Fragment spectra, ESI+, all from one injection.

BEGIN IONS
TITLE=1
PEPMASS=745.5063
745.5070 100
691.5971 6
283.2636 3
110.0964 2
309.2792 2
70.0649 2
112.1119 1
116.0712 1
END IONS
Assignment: Small ions: 116.0712 C5H10NO2+, 112.1119 C7H14N+, 110.0964 C7H12N+, 70.0649 C4H8N+. Often a marker: 70.0649 (proline immonium); isomers are possible. No formula scored well. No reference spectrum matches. Retention 1620 s.

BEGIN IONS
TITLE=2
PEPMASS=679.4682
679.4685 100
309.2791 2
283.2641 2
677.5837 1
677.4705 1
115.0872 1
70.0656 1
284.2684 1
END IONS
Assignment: Small ions: 115.0872 C5H11N2O+, 70.0656 C4H8N+. Often a marker: 70.0656 (proline immonium); isomers are possible. No formula scored well. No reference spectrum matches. Retention 1572 s.

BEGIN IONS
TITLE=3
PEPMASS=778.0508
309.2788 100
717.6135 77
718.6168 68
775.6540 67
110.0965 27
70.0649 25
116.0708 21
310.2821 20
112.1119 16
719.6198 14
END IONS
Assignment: Small ions: 116.0708 C5H10NO2+, 112.1119 C7H14N+, 110.0965 C7H12N+, 70.0649 C4H8N+. Often a marker: 70.0649 (proline immonium); isomers are possible. No formula scored well. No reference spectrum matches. Retention 1634 s.

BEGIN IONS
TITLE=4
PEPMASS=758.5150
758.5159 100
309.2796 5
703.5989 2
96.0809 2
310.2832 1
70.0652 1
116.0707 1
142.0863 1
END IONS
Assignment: Small ions: 116.0707 C5H10NO2+, 96.0809 C6H10N+, 70.0652 C4H8N+. Often a marker: 70.0652 (proline immonium); isomers are possible. No formula scored well. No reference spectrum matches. Retention 1613 s.

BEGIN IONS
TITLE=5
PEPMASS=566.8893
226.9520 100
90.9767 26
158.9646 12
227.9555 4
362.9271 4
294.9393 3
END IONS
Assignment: Likely inorganic or metal-containing ion. Retention 1644 s.

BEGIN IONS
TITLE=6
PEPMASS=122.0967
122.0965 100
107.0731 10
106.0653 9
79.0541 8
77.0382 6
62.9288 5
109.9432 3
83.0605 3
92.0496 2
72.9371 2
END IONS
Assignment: C8H12N+; most likely C8H11N as [M+H]+. No structure assigned. Class: Pyridines and derivatives. Retention 1646 s.
Ranked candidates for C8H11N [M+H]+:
  2,4,6-Trimethylpyridine, Cc1cc(C)nc(C)c1 (0.22)
  2,3,6-trimethylpyridine, Cc1ccc(C)c(C)n1 (0.04)
  2,4,5-trimethylpyridine, Cc1cc(C)c(C)cn1 (0.03)
  something else (0.71)
Peak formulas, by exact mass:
  77.0382 = C6H5+
  79.0541 = C6H7+
  92.0496 = C6H6N+
  106.0653 = C7H8N+
  107.0731 = C7H9N+•
  122.0965 = C8H12N+ precursor

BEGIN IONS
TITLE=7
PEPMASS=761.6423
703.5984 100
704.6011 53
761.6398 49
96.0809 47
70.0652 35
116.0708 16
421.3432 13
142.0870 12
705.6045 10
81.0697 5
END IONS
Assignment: Small ions: 142.0870 C7H12NO2+, 116.0708 C5H10NO2+, 96.0809 C6H10N+, 81.0697 C6H9+, 70.0652 C4H8N+. Often a marker: 70.0652 (proline immonium); isomers are possible. No formula scored well. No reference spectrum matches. Retention 1640 s.

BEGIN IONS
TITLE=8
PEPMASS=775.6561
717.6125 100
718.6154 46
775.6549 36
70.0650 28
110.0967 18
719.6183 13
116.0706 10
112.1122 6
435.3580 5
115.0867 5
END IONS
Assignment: Small ions: 116.0706 C5H10NO2+, 112.1122 C7H14N+, 110.0967 C7H12N+, 70.0650 C4H8N+. Often a marker: 70.0650 (proline immonium); isomers are possible. No formula scored well. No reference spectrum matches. Retention 1619 s.

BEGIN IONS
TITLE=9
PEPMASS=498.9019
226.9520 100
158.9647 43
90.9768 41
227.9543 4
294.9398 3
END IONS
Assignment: Likely salt cluster ion: C7H3O10F6Na6+. Retention 1644 s.

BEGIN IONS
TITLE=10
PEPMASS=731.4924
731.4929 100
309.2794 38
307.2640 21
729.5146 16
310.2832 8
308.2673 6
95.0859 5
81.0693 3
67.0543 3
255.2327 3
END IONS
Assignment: Small ions: 95.0859 C7H11+, 81.0693 C6H9+, 67.0543 C5H7+. No formula scored well. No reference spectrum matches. Retention 1520 s.

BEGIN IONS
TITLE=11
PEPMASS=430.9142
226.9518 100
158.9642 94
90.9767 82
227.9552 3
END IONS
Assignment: Likely inorganic or metal-containing ion. Retention 1643 s.

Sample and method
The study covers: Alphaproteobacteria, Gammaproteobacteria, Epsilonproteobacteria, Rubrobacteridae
MS platform: maXis
Extract: acetone extract of biomass
Material: bacterial cells
Method: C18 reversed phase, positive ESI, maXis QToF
Project: A metabolomics toolbox to assess and compare the metabolic potential of unexplored recalcitrant bacteria
